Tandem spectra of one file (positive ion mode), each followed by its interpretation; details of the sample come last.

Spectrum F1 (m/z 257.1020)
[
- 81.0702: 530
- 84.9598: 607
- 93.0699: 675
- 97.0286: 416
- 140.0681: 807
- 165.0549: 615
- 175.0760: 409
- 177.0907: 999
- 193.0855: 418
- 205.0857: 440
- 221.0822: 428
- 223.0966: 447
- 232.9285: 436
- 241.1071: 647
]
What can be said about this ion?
Ion formula probably C12H17O6+. It comes off at 1.5 min.
Peak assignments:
  81.0702 C6H9+
  93.0699 C7H9+
  97.0286 C5H5O2+
  165.0549 C9H9O3+ loss of C3H8O3
  175.0760 C11H11O2+ loss of CH6O4
  177.0907 C11H13O2+ loss of CH4O4
  193.0855 C11H13O3+ loss of CH2O2 + H2O

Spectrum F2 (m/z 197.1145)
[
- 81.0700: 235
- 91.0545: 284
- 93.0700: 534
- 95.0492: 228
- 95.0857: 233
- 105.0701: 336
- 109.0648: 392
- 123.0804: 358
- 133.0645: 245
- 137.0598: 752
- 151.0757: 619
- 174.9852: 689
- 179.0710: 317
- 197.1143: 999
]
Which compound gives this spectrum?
Ion formula probably C9H18NaO3+. The call may need more than this one scan. It comes off at 1.4 min.

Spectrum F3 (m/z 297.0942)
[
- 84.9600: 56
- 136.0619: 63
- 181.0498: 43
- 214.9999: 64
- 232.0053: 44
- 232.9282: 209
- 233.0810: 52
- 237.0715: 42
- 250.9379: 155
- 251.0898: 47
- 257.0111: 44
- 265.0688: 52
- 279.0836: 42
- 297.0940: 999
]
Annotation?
Ion formula probably C12H18NaO7+. A better scan would help confirm this. It comes off at 1.4 min.

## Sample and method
Species: Mus musculus
Instrument: Q Exactive
Preparation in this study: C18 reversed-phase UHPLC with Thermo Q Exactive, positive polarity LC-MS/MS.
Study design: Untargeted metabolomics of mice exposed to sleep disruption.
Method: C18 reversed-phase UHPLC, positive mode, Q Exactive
Treatment: sleep disruption (group not specified)
Strain: C57BL/6N
Study: ONR MouseStudy
MassIVE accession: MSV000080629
